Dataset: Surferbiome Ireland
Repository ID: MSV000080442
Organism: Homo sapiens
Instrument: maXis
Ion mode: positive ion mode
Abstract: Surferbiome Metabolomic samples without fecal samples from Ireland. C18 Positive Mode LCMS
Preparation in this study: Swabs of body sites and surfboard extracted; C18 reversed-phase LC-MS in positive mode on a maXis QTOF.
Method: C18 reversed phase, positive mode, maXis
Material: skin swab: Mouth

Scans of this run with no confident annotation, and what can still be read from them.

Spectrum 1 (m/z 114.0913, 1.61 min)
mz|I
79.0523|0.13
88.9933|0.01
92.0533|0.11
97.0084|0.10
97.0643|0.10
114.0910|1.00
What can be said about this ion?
Composition C6H12NO+; not identified further.

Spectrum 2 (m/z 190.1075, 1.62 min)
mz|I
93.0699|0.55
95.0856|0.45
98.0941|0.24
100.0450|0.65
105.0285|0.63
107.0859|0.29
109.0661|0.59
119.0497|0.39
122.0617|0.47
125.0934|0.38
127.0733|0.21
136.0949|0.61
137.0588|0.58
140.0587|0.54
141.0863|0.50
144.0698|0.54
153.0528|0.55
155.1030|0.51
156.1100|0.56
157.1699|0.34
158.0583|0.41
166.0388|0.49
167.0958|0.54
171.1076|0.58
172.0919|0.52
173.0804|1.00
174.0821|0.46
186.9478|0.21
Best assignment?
Composition C8H16NO4+; not identified further. Much of the strong signal is not assigned to this ion.

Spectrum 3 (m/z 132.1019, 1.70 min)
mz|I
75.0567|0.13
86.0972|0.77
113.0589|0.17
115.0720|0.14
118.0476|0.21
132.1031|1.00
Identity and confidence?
Ion C6H14NO2+, likely [M+H]+ of C6H13NO2; structure open. Class: Carboxylic acids and derivatives. (p = 0.89).
Possible structures for C6H13NO2 [M+H]+ (probability): 0.06 (2-amino-3-methylbutan-2-yl) formate, CC(C)C(C)(N)OC=O | 0.04 Leucine, CC(C)CC(N)C(=O)O | 0.04 Isoleucine, CCC(C)C(N)C(=O)O | 0.86 other
Fragment ions: 86.0972 C5H12N+ | 132.1031 precursor

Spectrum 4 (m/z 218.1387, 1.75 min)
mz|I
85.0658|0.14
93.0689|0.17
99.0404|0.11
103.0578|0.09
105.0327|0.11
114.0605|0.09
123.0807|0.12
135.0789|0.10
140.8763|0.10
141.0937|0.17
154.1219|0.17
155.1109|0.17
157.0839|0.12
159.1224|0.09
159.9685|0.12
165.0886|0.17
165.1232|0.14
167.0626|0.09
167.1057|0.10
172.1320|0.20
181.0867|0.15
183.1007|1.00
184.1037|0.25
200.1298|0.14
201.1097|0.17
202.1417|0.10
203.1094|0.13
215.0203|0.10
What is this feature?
Composition C10H20NO4+; not identified further.

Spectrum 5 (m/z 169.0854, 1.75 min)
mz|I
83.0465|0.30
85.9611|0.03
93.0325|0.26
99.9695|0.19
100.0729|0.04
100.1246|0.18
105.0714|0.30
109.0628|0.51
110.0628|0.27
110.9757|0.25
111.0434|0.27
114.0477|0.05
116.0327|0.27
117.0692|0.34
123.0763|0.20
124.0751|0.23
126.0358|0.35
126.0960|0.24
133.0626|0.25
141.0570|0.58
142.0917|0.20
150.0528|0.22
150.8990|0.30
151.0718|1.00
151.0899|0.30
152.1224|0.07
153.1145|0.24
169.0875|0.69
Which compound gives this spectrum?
Losses from the precursor: C2H4O2 to 109.0628. Low-mass fragments fit 117.0692 C9H9+.

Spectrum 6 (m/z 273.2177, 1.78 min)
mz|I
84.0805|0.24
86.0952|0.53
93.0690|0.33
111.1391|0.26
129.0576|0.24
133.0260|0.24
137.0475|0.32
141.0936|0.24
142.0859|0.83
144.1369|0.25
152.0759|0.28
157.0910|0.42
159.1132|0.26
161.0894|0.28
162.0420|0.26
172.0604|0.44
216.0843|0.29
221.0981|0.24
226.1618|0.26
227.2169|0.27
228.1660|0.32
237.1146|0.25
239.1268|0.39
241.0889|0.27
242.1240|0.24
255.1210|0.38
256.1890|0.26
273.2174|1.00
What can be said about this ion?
Ion C14H29N2O3+, likely [M+H]+ of C14H28N2O3; structure open. Much of the strong signal is not assigned to this ion.

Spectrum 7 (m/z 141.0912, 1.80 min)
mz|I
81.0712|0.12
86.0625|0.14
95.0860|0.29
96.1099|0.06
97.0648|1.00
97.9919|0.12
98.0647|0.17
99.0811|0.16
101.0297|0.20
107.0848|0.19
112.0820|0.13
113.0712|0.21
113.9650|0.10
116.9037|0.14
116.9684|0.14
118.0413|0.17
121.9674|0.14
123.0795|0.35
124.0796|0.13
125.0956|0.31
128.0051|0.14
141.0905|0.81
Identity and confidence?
Composition C8H13O2+; not identified further.

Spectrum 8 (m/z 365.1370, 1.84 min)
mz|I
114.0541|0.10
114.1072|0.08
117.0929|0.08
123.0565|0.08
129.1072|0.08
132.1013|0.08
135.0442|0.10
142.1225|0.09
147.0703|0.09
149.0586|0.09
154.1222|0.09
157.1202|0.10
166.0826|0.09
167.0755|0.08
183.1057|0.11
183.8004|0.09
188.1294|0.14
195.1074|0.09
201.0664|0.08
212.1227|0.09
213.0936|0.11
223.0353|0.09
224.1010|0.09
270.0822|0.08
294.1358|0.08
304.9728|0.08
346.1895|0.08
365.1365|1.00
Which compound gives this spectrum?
Tentative composition C20H22NaO5+. Another ion of the same compound would help confirm this.

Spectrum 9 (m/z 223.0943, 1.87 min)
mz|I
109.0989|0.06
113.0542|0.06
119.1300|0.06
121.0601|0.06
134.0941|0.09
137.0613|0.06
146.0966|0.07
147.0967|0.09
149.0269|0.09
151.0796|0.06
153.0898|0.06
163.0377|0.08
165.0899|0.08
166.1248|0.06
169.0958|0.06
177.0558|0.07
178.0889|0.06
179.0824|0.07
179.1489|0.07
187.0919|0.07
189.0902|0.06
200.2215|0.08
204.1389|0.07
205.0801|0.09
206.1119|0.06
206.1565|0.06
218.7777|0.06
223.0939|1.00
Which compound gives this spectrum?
Tentative composition C10H16NaO4+.

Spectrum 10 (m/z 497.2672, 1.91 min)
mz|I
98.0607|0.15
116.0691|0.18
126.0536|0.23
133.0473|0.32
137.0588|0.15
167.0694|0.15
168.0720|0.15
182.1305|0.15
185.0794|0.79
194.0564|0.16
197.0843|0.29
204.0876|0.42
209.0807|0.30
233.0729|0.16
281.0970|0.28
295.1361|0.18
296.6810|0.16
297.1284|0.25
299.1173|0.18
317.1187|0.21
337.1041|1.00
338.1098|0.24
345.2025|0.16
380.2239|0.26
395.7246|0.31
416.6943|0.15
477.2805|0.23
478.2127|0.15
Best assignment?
Low-mass fragments fit 98.0607 C5H8NO+.

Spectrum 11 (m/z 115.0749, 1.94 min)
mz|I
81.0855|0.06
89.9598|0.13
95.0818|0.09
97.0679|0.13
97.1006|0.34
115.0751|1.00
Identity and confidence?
Composition C6H11O2+; not identified further. This scan alone may not settle the call.

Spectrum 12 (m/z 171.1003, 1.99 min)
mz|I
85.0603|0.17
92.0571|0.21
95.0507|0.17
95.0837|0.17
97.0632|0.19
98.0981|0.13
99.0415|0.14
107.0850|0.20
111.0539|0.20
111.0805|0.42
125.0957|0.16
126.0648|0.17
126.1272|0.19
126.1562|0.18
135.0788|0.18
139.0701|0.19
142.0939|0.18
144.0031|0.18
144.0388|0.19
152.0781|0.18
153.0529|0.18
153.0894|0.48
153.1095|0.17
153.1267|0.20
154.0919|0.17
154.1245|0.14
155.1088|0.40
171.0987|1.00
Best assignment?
Losses from the precursor: H2O to 153.0894, 2 H2O to 135.0788, CH2O2 + H2O to 107.0850. Low-mass fragments fit 107.0850 C8H11+.

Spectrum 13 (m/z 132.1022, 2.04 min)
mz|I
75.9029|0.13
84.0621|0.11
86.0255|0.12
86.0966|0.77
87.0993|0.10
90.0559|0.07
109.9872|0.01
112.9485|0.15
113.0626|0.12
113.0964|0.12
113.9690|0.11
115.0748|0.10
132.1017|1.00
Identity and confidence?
Ion C6H14NO2+, likely [M+H]+ of C6H13NO2; structure open.

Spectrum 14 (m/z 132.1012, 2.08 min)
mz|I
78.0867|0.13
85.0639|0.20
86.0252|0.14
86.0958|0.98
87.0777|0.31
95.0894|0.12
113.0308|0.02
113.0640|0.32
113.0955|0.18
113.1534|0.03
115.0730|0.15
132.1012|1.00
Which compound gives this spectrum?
Composition C6H14NO2+; not identified further. This scan alone may not settle the call.

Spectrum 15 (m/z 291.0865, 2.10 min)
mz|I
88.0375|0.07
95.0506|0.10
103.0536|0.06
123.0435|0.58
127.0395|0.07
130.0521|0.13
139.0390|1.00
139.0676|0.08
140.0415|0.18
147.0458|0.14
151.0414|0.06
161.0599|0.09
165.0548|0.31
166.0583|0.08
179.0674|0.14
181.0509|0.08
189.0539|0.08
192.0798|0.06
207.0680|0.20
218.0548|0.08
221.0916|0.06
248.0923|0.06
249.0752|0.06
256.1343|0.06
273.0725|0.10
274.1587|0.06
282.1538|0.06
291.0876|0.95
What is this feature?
Composition C15H15O6+; not identified further. This scan alone may not settle the call. (p = 0.98).
Possible structures for C15H14O6 [M+H]+ (probability): 0.24 epicatechin, Oc1cc(O)c2c(c1)OC(c1ccc(O)c(O)c1)C(O)C2 | 0.04 3`,4,4`,5,7-Pentahydroxyflavan, Oc1cc(O)c2c(c1)OC(c1ccc(O)c(O)c1)CC2O | 0.03 O=C1C=CC(C2Oc3cc(O)cc(O)c3CC2O)CC1=O | 0.69 other
Fragment ions: 103.0536 C8H7+ | 123.0435 C7H7O2+ | 127.0395 C6H7O3+ | 139.0390 C7H7O3+ | 161.0599 C10H9O2+ | 165.0548 C9H9O3+ | 189.0539 C11H9O3+ | 249.0752 C13H13O5+ | 291.0876 precursor

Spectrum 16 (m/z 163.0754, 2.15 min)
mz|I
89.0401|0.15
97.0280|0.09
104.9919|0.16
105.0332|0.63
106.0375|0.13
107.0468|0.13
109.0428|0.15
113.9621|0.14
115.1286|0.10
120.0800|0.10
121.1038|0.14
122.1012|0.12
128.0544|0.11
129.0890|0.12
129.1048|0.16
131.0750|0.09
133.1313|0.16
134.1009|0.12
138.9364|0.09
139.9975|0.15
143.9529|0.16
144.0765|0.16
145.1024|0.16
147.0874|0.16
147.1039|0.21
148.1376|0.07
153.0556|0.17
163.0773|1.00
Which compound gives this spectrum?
Losses from the precursor: 3 H2O to 109.0428.

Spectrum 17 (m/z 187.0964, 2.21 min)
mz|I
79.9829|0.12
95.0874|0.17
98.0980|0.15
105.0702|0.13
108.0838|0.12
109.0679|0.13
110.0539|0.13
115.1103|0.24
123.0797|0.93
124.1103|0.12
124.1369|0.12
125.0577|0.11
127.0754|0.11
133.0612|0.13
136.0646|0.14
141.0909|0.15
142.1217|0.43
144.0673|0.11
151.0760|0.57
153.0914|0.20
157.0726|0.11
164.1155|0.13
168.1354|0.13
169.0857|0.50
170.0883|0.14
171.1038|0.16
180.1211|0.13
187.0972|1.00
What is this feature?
Ion C9H15O4+, likely [M+H]+ of C9H14O4; structure open.

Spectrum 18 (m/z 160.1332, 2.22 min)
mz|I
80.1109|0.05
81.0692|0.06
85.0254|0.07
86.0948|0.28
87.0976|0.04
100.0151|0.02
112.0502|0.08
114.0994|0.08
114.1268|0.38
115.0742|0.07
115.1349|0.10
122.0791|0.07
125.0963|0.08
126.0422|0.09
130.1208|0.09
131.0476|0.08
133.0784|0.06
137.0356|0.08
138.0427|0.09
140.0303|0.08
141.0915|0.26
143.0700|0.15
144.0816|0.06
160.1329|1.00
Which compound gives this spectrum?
Composition C8H18NO2+; not identified further.

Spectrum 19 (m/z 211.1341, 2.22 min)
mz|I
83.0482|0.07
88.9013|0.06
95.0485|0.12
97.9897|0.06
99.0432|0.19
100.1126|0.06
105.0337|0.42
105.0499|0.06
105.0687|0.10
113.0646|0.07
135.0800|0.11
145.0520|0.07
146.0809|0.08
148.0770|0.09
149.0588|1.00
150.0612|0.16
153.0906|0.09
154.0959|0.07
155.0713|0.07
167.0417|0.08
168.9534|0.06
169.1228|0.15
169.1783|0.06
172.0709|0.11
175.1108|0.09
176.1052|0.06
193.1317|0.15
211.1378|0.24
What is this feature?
Tentative composition C12H19O3+. (p = 0.79).
Fragment ions: 83.0482 C5H7O+ | 95.0485 C6H7O+ | 99.0432 C5H7O2+ | 105.0337 C7H5O+ | 135.0800 C9H11O+ | 149.0588 C9H9O2+ | 153.0906 C9H13O2+ | 155.0713 C8H11O3+ | 169.1228 C10H17O2+ | 175.1108 C12H15O+
